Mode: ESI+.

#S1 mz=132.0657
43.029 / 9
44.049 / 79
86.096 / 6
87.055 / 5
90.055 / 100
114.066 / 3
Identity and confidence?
Tentatively N-acetylalanine, CC(=O)NC(C)C(=O)O (C5H9NO3, [M+H]+). A better scan would help confirm this. Estimated probability 0.51. The spectrum may be mixed. RT 9.1 min. CE 50.
Possible structures for C5H9NO3 [M+H]+ (probability): 0.51 N-acetylalanine, CC(=O)NC(C)C(=O)O | 0.49 not listed
Peak formulas, by exact mass: 44.049 C2H6N+ loss of C3H4O3 | 90.055 C3H8NO2+ loss of C2H2O

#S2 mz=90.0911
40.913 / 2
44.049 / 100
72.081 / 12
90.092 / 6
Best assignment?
Ion C4H12NO+, likely [M+H]+ of C4H11NO; structure open. Estimated probability 0.89. The spectrum may be mixed. RT 9.1 min. CE 50.
Possible structures for C4H11NO [M+H]+ (probability): 0.41 Dimethylethanolamine, CN(C)CCO | 0.05 2-(ethylamino)ethanol, CCNCCO | 0.54 not listed
Peak formulas, by exact mass: 44.049 C2H6N+ loss of C2H6O | 72.081 C4H10N+ loss of H2O | 90.092 precursor

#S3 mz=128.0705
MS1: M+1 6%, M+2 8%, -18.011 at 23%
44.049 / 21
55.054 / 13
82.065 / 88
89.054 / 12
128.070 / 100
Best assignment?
Ion C6H10NO2+, likely [M+H]+ of C6H9NO2; structure open. Estimated probability 0.79. RT 9.1 min. CE 50.
Possible structures for C6H9NO2 [M+H]+ (probability): 0.10 4-Methylene-proline, C=C1CNC(C(=O)O)C1 | 0.05 2,3,4,5-tetrahydropyridine-2-carboxylic acid, O=C(O)C1CCCC=N1 | 0.85 not listed
Peak formulas, by exact mass: 44.049 C2H6N+ loss of C4H4O2 | 55.054 C4H7+ loss of C2H3NO2 | 82.065 C5H8N+ loss of CH2O2 | 128.070 precursor

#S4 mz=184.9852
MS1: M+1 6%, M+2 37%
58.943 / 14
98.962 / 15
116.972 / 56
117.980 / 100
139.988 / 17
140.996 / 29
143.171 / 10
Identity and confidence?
Reads as inorganic or metal-containing ion. Estimated probability 0.80. RT 9.1 min. CE 50.

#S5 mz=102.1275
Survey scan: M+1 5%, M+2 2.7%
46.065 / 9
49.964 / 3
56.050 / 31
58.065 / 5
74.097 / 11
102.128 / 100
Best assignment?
The ion is C6H16N+. RT 9.1 min. CE 50.

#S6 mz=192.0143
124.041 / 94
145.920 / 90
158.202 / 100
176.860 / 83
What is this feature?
Ion formula probably C4H8KN3NaO2+. Another ion of the same compound would help confirm this. Much of the strong signal is not assigned to this ion. The spectrum may be mixed. RT 9.2 min. CE 50.

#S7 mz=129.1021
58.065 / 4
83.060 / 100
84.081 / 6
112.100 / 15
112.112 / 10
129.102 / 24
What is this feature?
Ion C6H13N2O+, likely [M+H]+ of C6H12N2O; structure open. Estimated probability 0.84. The spectrum may be mixed. RT 9.2 min. CE 50.
Peak formulas, by exact mass: 58.065 C3H8N+ loss of C3H5NO | 83.060 C4H7N2+ loss of C2H6O | 84.081 C5H10N+ loss of CH3NO | 129.102 precursor

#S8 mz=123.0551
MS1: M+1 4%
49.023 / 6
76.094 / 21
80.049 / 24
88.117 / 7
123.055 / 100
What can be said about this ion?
Ion C6H7N2O+, likely [M+H]+ of C6H6N2O; structure open. RT 9.2 min. CE 50.

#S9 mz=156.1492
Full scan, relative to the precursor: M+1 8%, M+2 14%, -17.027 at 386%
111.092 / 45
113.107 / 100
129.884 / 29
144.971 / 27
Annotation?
Ion C8H18N3+, likely [M+H]+ of C8H17N3; structure open. Estimated probability 0.82. RT 9.2 min. CE 50.
Possible structures for C8H17N3 [M+H]+ (probability): 0.37 1-Ethyl-3-(3-dimethylaminopropyl)carbodiimide, CCN=C=NCCCN(C)C | 0.63 not listed
Peak formulas, by exact mass: 111.092 C6H11N2+ loss of C2H7N | 113.107 C6H13N2+ loss of C2H5N

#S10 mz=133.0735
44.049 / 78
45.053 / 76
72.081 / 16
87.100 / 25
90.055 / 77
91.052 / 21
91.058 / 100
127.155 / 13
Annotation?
By mass alone: 90.055 C3H8NO2+, 72.081 C4H10N+, 44.049 C2H6N+. The spectrum may be mixed. RT 9.2 min. CE 50.

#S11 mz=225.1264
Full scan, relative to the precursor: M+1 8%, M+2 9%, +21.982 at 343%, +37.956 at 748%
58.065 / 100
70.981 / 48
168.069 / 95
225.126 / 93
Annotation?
Ion C8H21N2O3S+, likely [M+H]+ of C8H20N2O3S; structure open. Estimated probability 0.72. RT 9.2 min. CE 50.
Peak formulas, by exact mass: 58.065 C3H8N+ | 168.069 C5H14NO3S+ loss of C3H7N | 225.126 precursor

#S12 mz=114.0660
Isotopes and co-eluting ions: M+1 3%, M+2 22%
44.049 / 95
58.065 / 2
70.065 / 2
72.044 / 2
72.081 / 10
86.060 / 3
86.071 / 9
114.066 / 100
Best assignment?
Likely Creatinine, CN1CC(=O)NC1=N (C4H7N3O, [M+H]+). Estimated probability 0.87. RT 9.2 min. CE 50.
Possible structures for C4H7N3O [M+H]+ (probability): 0.87 Creatinine, CN1CC(=O)NC1=N | 0.13 not listed
Peak formulas, by exact mass: 44.049 C2H6N+ loss of C2H2N2O | 86.071 C3H8N3+ loss of CO | 114.066 precursor

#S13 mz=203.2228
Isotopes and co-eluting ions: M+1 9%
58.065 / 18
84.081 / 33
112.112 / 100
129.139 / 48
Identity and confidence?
C10H26N4, seen as [M+H]+; assigned to Spermine, NCCCNCCCCNCCCN. Much of the strong signal is not assigned to this ion. RT 9.2 min. CE 50.

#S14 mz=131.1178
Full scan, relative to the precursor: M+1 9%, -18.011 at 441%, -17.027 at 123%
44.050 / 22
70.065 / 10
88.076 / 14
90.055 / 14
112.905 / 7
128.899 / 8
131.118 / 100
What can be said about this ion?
Ion C6H15N2O+, likely [M+H]+ of C6H14N2O; structure open. Estimated probability 0.73. RT 9.2 min. CE 50.
Peak formulas, by exact mass: 44.050 C2H6N+ loss of C4H9NO | 70.065 C4H8N+ loss of C2H7NO | 88.076 C4H10NO+ loss of C2H5N | 131.118 precursor

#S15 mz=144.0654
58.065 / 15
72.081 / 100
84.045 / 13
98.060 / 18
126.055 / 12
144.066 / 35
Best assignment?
Ion C6H10NO3+, likely [M+H]+ of C6H9NO3; structure open. Estimated probability 0.85. The spectrum may be mixed. RT 9.2 min. CE 50.
Possible structures for C6H9NO3 [M+H]+ (probability): 0.23 Trimethadione, CN1C(=O)OC(C)(C)C1=O | 0.77 not listed
Peak formulas, by exact mass: 58.065 C3H8N+ loss of C3H2O3 | 72.081 C4H10N+ loss of C2O3 | 84.045 C4H6NO+ loss of C2H4O2 | 98.060 C5H8NO+ loss of CH2O2 | 126.055 C6H8NO2+ loss of H2O | 144.066 precursor

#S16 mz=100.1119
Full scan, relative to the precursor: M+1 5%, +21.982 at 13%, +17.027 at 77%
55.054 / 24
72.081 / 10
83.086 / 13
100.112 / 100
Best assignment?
Ion C6H14N+, likely [M+H]+ of C6H13N; structure open. Estimated probability 0.88. RT 9.2 min. CE 50.
Possible structures for C6H13N [M+H]+ (probability): 0.12 Cyclohexylamine, NC1CCCCC1 | 0.04 2,2,3,3-tetramethylaziridine, CC1(C)NC1(C)C | 0.84 not listed
Peak formulas, by exact mass: 55.054 C4H7+ loss of C2H7N | 72.081 C4H10N+ loss of C2H4 | 83.086 C6H11+ loss of NH3 | 100.112 precursor

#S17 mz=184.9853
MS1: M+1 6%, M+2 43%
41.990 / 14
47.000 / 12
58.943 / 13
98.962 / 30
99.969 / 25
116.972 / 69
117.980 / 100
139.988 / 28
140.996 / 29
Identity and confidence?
Reads as inorganic or metal-containing ion. Estimated probability 0.80. RT 9.2 min. CE 50.

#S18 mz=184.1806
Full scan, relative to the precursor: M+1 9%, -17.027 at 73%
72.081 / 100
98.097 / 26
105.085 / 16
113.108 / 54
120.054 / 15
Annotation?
Ion C10H22N3+, likely [M+H]+ of C10H21N3; structure open. Estimated probability 0.79. RT 9.2 min. CE 50.
Peak formulas, by exact mass: 72.081 C4H10N+ | 98.097 C6H12N+ loss of C4H10N2 | 113.108 C6H13N2+ loss of C4H9N

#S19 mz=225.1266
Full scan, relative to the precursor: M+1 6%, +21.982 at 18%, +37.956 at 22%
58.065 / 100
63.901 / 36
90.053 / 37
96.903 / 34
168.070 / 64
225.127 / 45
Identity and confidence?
The ion is C8H21N2O3S+. A better scan would help confirm this. Estimated probability 0.97. RT 9.3 min. CE 50.
Possible structures for C8H21N2O3S [M]+ (probability): 0.30 3-aminopropyl-dimethyl-(3-sulfopropyl)azanium, C[N+](C)(CCCN)CCCS(=O)(=O)O | 0.70 not listed
Peak formulas, by exact mass: 58.065 C3H8N+ | 168.070 C5H14NO3S+ loss of C3H7N | 225.127 precursor

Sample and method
Species: Homo sapiens (uninfected)
MS platform: Thermo Orbitrap Exploris 240
This injection: material: red blood cells; health: uninfected; dose: 41 µM; time: 12 h; chromatography: HILIC; Atlantis Premier BEH Z-HILIC (100 x 2.1mm, 1.7um)
Dataset: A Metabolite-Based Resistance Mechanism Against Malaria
